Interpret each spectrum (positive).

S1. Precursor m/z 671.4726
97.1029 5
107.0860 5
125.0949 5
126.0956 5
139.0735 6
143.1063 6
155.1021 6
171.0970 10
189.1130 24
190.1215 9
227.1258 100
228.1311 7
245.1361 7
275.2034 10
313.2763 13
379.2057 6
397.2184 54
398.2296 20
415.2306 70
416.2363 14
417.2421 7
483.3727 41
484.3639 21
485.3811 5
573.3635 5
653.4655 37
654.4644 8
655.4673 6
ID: Best ion formula, uncertain: C37H67O10+. Retention time: 8.1 min.
Fragment ions: 653.4655 = C37H65O9+; 573.3635 = C30H53O10+; 485.3811 = C28H53O6+; 415.2306 = C21H35O8+; 398.2296 = C21H34O7+•; 227.1258 = C12H19O4+; 189.1130 = C9H17O4+; 143.1063 = C8H15O2+; 125.0949 = C8H13O+; 107.0860 = C8H11+

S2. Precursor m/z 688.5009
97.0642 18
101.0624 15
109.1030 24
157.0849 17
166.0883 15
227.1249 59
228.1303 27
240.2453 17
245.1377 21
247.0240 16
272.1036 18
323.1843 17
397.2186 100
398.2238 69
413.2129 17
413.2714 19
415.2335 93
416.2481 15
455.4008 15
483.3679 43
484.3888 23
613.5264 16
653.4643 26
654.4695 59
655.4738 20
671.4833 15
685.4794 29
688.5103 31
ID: The ion is C37H70NO10+. A better scan would help confirm this. Retention time: 8.1 min.

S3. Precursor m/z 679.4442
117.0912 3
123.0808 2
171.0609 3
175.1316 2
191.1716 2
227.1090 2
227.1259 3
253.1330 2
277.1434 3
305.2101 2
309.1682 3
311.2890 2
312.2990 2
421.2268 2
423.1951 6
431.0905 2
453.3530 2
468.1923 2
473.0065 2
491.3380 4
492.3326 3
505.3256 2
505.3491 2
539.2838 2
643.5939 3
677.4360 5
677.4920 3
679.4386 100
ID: The ion is C36H64NaO10+. A better scan would help confirm this. Retention time: 7.9 min.

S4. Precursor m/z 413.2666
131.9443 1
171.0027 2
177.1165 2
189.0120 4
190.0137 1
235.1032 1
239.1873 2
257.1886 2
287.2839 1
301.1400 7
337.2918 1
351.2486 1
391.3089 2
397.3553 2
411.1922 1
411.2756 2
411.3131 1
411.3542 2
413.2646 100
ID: Tentatively Diisooctyl phthalate, CC(C)CCCCCOC(=O)c1ccccc1C(=O)OCCCCCC(C)C or a related isomer (C24H38O4, [M+Na]+). Retention time: 8.2 min.

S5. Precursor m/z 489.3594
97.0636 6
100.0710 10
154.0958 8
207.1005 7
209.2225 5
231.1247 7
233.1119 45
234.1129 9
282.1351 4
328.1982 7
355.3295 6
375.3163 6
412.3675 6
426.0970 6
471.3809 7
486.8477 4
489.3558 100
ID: Best ion formula, uncertain: C30H49O5+. A better scan would help confirm this. Retention time: 8.2 min.

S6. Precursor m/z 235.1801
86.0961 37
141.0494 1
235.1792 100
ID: Ion C14H23N2O+, likely [M+H]+ of C14H22N2O; structure open. A better scan would help confirm this. Estimated probability 0.90. Retention time: 8.2 min.
Fragment ions: 235.1792 = precursor; 86.0961 = C5H12N+

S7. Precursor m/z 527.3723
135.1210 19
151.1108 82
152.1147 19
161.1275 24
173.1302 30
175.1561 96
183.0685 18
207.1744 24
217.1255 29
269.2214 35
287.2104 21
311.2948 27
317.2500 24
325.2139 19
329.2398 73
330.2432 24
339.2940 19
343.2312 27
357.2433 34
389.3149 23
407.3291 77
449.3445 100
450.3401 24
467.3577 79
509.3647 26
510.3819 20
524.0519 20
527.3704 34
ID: Best ion formula, uncertain: C33H51O5+. A better scan would help confirm this. Some main peaks are unassigned, so the spectrum may be mixed. Retention time: 7.8 min.

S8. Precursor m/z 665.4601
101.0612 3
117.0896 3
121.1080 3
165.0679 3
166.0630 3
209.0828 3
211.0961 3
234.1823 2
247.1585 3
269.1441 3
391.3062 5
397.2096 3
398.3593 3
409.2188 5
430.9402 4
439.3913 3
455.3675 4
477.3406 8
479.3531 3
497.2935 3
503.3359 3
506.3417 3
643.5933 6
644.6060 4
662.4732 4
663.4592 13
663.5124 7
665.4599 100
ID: The ion is C36H66NaO9+. Another ion of the same compound would help confirm this. Retention time: 8.1 min.

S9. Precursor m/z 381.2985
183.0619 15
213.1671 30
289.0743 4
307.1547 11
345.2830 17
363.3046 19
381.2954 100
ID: The ion is C21H42NaO4+. Another ion of the same compound would help confirm this. Retention time: 7.7 min.

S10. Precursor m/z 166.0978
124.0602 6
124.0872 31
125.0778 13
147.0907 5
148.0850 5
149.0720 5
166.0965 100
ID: Ion C8H12N3O+, likely [M+H]+ of C8H11N3O; structure open. A better scan would help confirm this. Estimated probability 0.79. Retention time: 8.1 min.
Fragment ions: 166.0965 = precursor; 149.0720 = C8H9N2O+; 124.0872 = C6H10N3+
Candidates for C8H11N3O [M+H]+, with the chance of each: 0.06 N-(2,5-dimethylpyrimidin-4-yl)acetamide, CC(=O)Nc1nc(C)ncc1C (in silico); 0.04 N-(2,6-dimethylpyrimidin-4-yl)acetamide, CC(=O)Nc1cc(C)nc(C)n1 (in silico); 0.04 N-(4,6-dimethylpyrimidin-2-yl)acetamide, CC(=O)Nc1nc(C)cc(C)n1; 0.86 something else

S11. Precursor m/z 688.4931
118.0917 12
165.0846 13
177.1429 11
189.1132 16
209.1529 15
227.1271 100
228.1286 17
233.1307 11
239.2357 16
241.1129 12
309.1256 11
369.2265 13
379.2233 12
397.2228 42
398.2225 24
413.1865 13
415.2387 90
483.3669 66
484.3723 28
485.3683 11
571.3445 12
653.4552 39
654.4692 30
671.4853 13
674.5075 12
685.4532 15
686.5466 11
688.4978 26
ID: Best ion formula, uncertain: C37H70NO10+. A better scan would help confirm this. Estimated probability 0.69. Retention time: 8.1 min.
Fragment ions: 688.4978 = precursor; 654.4692 = C37H66O9+•; 483.3669 = C28H51O6+; 369.2265 = C20H33O6+; 239.2357 = C16H31O+; 233.1307 = C18H17+; 227.1271 = C12H19O4+; 209.1529 = C13H21O2+; 189.1132 = C9H17O4+

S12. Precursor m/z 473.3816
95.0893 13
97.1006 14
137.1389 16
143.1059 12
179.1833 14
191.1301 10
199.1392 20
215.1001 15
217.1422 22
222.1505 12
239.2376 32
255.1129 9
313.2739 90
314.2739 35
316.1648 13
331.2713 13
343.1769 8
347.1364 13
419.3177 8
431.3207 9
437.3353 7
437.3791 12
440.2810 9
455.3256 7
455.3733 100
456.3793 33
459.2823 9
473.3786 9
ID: Best ion formula, uncertain: C27H53O6+. Retention time: 7.7 min.
Fragment ions: 473.3786 = precursor; 455.3733 = C27H51O5+; 313.2739 = C19H37O3+; 239.2376 = C16H31O+; 217.1422 = C11H21O4+; 143.1059 = C8H15O2+; 97.1006 = C7H13+

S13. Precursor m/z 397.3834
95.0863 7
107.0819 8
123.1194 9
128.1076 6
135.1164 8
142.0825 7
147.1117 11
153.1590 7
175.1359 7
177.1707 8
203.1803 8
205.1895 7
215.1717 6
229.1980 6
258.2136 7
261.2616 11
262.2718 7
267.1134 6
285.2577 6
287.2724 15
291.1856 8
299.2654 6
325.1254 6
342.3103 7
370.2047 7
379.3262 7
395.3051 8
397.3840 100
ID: Best ion formula, uncertain: C29H49+. Retention time: 8.1 min.

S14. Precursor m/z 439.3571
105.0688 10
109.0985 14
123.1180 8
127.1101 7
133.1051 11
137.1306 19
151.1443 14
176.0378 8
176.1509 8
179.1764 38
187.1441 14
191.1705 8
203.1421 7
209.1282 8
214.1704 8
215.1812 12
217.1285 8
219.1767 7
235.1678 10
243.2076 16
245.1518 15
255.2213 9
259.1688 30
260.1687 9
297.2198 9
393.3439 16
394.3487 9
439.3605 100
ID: Best ion formula, uncertain: C30H47O2+. Retention time: 7.8 min.

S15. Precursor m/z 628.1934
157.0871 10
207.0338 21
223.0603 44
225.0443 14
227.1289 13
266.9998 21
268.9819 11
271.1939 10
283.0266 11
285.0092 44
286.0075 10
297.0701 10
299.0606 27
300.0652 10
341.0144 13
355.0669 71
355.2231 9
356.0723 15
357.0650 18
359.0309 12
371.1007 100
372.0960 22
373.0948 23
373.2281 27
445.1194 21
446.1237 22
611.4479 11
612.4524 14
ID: Reads as siloxane background ion. A better scan would help confirm this. Estimated probability 0.93. Retention time: 8.0 min.

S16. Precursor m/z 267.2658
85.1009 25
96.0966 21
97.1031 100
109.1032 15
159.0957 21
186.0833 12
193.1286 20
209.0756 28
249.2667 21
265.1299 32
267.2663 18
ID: The ion is C18H35O+. A better scan would help confirm this. Some main peaks are unassigned, so the spectrum may be mixed. Retention time: 8.1 min.

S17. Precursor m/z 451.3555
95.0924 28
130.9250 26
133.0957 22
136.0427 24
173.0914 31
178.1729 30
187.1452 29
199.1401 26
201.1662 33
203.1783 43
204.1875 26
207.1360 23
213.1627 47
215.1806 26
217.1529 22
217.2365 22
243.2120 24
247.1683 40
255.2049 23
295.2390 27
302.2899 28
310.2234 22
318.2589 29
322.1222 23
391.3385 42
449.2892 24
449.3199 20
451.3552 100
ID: Best ion formula, uncertain: C31H47O2+. Retention time: 7.9 min.

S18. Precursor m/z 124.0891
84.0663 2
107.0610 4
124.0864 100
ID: Best ion formula, uncertain: C6H10N3+. Estimated probability 0.72. Retention time: 7.8 min.
Fragment ions: 124.0864 = precursor; 107.0610 = C6H7N2+
Candidates for C6H9N3 [M+H]+, with the chance of each: 0.08 benzene-1,2,4-triamine, Nc1ccc(N)c(N)c1; 0.08 benzene-1,3,5-triamine, Nc1cc(N)cc(N)c1; 0.84 something else

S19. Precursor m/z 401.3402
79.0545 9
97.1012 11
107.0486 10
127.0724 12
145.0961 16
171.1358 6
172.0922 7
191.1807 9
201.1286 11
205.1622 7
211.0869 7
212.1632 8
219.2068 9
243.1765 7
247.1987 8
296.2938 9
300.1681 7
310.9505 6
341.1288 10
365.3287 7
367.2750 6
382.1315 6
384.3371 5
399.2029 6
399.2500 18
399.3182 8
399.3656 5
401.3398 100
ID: Best ion formula, uncertain: C27H45O2+. Retention time: 8.0 min.

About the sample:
Source: Homo sapiens
Mass spectrometer: maXis
Preparation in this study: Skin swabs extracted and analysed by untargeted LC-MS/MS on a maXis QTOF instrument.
Clinical group: psoriasis
Material: skin swab
Title: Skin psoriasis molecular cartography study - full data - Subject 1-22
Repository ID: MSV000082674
